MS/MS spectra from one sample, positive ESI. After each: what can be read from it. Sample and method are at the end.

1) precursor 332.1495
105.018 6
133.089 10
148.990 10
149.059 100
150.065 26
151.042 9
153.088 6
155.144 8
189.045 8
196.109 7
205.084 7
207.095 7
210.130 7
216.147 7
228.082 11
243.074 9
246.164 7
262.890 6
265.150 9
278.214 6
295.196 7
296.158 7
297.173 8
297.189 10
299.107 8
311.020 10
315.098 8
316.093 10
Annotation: Likely Diethylene glycol dibenzoate, O=C(OCCOCCOC(=O)c1ccccc1)c1ccccc1 (C18H18O5, [M+NH4]+). A better scan would help confirm this. RT = 3.8 min.
Fragment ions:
  228.082 = C17H10N+ (CH12O5 lost)
  210.130 = C15H16N+ (C3H6O5 lost)
  205.084 = C12H13O3+ (C6H9NO2 lost)
  149.059 = C9H9O2+ (C9H13NO3 lost)
  105.018 = C3H5O4+
Ranked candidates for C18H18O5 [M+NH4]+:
  Diethylene glycol dibenzoate, O=C(OCCOCCOC(=O)c1ccccc1)c1ccccc1 73%
  none of these 27%

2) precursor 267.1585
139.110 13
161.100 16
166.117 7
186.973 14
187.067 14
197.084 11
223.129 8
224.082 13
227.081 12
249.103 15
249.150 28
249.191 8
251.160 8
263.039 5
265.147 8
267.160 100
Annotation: Ion formula probably C15H23O4+. A better scan would help confirm this. RT = 3.8 min

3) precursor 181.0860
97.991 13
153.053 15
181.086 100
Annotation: Ion formula probably C10H13O3+. A better scan would help confirm this. RT = 3.8 min.
Fragment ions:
  181.086 = precursor
  153.053 = C8H9O3+ (C2H4 lost)
Ranked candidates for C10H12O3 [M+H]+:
  2,2-dimethyl-7aH-1,3-benzodioxole-3a-carbaldehyde, CC1(C)OC2C=CC=CC2(C=O)O1 10%
  1-(2,4-Dihydroxyphenyl)-1-butanone, CCCC(=O)c1ccc(O)cc1O 3%
  5-(oxetan-3-ylmethyl)benzene-1,3-diol, Oc1cc(O)cc(CC2COC2)c1 3%
  none of these 84%

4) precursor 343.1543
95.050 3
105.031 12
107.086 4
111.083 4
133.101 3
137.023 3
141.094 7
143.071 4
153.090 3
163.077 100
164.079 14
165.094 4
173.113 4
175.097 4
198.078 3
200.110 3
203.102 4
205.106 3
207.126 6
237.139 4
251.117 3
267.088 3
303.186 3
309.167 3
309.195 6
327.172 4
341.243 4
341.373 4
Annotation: Likely Di(propylene glycol) dibenzoate, CC(COCC(C)OC(=O)c1ccccc1)OC(=O)c1ccccc1 (C20H22O5, [M+H]+). RT = 3.8 min.
Fragment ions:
  163.077 = C10H11O2+ (C10H12O3 lost)
  107.086 = C8H11+
Ranked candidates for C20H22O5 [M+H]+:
  Di(propylene glycol) dibenzoate, CC(COCC(C)OC(=O)c1ccccc1)OC(=O)c1ccccc1 80%
  2-(2-benzoyloxypropoxy)propyl benzoate, CC(COC(=O)c1ccccc1)OCC(C)OC(=O)c1ccccc1 5%
  none of these 15%

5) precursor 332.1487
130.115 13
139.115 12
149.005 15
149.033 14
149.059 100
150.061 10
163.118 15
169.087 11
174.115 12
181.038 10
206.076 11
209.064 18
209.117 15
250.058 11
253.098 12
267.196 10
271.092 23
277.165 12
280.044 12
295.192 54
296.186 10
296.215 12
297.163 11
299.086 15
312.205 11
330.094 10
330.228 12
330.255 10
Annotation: Ion formula probably C18H22NO5+. Some main peaks are unassigned, so the spectrum may be mixed. RT = 3.8 min

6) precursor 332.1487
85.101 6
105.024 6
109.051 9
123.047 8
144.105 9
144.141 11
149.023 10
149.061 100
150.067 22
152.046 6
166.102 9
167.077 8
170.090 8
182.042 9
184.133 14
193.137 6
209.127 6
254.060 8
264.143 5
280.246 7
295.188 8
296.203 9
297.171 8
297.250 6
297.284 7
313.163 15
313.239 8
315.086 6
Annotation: Ion formula probably C18H22NO5+. A better scan would help confirm this. RT = 3.9 min.
Fragment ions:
  184.133 = C10H18NO2+ (C8H4O3 lost)
  149.061 = C9H9O2+ (C9H13NO3 lost)
  149.023 = C8H5O3+ (C10H17NO2 lost)
  109.051 = C3H9O4+
  85.101 = C6H13+
Ranked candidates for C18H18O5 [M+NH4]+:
  Diethylene glycol dibenzoate, O=C(OCCOCCOC(=O)c1ccccc1)c1ccccc1 11%
  none of these 89%

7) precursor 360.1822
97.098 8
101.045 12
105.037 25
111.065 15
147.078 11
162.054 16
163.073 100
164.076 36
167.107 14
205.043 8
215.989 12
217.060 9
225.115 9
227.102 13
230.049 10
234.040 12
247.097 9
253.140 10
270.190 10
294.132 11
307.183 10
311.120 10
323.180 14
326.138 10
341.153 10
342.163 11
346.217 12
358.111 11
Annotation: Ion formula probably C20H26NO5+. A better scan would help confirm this. Some main peaks are unassigned, so the spectrum may be mixed. RT = 3.9 min

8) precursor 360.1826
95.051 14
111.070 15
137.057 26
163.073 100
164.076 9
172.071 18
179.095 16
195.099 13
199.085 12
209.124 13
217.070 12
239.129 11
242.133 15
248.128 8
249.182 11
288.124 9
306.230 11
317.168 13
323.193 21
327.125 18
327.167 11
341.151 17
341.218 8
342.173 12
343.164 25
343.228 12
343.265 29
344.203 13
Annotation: Ion formula C20H26NO5+; adduct and structure open. A better scan would help confirm this. Some main peaks are unassigned, so the spectrum may be mixed. RT = 3.9 min

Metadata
Organism: Homo sapiens
MS platform: maXis
Preparation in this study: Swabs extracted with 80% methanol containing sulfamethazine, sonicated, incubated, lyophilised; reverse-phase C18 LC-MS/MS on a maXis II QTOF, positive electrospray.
Material: skin swab
Extract: 80% methanol
Clinical group: deceased
Method: reverse phase C18, positive ESI, maXis II
Treatment: decomposition of donor body outdoors
Study: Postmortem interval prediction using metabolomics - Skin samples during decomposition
